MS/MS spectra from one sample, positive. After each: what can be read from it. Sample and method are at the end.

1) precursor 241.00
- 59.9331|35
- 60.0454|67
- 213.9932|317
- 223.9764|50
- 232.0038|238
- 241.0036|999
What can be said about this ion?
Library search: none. No formula scored well. RT 5.6 min.

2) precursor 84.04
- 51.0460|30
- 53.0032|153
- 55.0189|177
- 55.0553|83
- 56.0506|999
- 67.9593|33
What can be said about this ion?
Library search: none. No formula scored well. RT 5.6 min.

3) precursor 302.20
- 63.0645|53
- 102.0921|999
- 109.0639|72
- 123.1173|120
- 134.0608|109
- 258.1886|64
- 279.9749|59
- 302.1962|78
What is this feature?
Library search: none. No formula scored well. Fragments with one fitting formula: 123.1173 C9H15+, 102.0921 C5H12NO+. RT 5.7 min.

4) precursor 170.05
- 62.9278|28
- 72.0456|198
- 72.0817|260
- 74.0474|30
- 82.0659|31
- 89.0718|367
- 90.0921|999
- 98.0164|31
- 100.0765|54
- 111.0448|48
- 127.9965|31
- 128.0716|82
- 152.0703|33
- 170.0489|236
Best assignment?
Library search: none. No formula scored well. Fragments with one fitting formula: 90.0921 C4H12NO+, 72.0817 C4H10N+. RT 5.6 min.

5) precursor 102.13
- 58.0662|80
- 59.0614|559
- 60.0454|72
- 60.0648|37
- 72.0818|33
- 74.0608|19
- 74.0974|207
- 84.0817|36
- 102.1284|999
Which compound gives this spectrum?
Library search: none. No formula scored well. Fragments with one fitting formula: 74.0974 C4H12N+, 72.0818 C4H10N+, 58.0662 C3H8N+. RT 5.8 min.

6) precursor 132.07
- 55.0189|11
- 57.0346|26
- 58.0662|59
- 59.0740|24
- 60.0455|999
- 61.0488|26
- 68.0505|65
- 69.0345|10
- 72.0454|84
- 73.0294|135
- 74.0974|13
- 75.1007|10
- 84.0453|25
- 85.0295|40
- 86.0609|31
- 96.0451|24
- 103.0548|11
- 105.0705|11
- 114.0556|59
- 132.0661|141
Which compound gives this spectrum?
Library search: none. No formula scored well. RT 5.8 min.

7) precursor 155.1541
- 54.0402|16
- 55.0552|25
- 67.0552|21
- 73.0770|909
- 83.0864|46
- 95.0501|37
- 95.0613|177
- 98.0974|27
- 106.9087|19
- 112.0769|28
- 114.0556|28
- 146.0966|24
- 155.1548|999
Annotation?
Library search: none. No formula scored well. Fragments with one fitting formula: 83.0864 C6H11+, 73.0770 C3H9N2+. RT 5.5 min.

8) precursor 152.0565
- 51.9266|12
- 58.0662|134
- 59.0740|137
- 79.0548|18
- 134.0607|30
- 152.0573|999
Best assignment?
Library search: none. No formula scored well. RT 5.5 min.

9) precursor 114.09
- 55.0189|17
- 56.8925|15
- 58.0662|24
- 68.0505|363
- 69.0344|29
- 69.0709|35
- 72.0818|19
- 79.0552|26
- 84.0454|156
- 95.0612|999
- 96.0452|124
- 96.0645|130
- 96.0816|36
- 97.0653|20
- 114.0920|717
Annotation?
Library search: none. No formula scored well. Fragments with one fitting formula: 68.0505 C4H6N+. RT 5.7 min.

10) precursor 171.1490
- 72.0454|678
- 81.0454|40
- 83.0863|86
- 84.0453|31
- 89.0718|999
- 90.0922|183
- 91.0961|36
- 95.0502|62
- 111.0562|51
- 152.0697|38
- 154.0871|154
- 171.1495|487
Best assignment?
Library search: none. No formula scored well. Fragments with one fitting formula: 90.0922 C4H12NO+, 89.0718 C3H9N2O+, 83.0863 C6H11+, 72.0454 C3H6NO+. RT 5.5 min.

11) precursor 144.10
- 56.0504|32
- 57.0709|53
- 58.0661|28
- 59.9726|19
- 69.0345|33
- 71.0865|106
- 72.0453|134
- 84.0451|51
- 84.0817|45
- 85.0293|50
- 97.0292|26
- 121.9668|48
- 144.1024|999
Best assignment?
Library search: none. No formula scored well. Fragments with one fitting formula: 84.0451 C4H6NO+, 72.0453 C3H6NO+. Commonly read as 84.0451 (glutamate or glutamine fragment), though other structures fit. RT 5.6 min.

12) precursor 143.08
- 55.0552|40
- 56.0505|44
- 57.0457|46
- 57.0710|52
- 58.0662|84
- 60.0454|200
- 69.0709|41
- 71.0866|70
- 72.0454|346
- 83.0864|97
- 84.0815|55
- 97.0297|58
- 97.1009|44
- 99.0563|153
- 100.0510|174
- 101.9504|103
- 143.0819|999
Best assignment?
The ion at 72.0454 would be the monomer if this is a proton-bound dimer. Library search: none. No formula scored well. Fragments with one fitting formula: 100.0510 C3H6N3O+, 99.0563 C4H7N2O+, 60.0454 C2H6NO+, 58.0662 C3H8N+. RT 5.7 min.

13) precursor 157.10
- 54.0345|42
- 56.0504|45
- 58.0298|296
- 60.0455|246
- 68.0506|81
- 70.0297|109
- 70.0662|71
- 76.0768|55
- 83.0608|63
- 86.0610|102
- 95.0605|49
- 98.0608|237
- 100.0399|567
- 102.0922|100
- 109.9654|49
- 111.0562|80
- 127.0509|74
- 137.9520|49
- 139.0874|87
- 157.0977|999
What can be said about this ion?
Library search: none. No formula scored well. Fragments with one fitting formula: 111.0562 C5H7N2O+, 86.0610 C4H8NO+, 76.0768 C3H10NO+, 70.0662 C4H8N+, 70.0297 C3H4NO+, 68.0506 C4H6N+, 60.0455 C2H6NO+, 58.0298 C2H4NO+, 56.0504 C3H6N+. RT 5.6 min.

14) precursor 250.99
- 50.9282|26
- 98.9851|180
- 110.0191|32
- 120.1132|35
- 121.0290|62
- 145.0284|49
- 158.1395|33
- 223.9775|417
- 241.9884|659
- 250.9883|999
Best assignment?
Reads as inorganic or metal-containing ion. RT 5.8 min.

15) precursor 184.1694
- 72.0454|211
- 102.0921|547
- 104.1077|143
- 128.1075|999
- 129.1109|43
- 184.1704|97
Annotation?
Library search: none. No formula scored well. Fragments with one fitting formula: 104.1077 C5H14NO+, 102.0921 C5H12NO+, 72.0454 C3H6NO+. RT 5.7 min.

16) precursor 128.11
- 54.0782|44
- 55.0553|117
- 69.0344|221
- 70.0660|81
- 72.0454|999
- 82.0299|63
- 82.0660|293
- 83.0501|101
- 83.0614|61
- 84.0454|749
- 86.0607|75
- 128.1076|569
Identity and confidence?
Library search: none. No formula scored well. Fragments with one fitting formula: 84.0454 C4H6NO+, 55.0553 C4H7+. Commonly read as 84.0454 (glutamate or glutamine fragment), though other structures fit. RT 5.8 min.

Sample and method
Organism or sample type: Microbacterium_sp
Instrument: Q Exactive
Preparation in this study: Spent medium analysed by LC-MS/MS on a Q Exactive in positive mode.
Material: spent medium
Treatment: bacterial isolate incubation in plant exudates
Method: Q Exactive, positive mode, LC-MS/MS
Strain: URHA0036
Title: Avena isolates exudates uptake
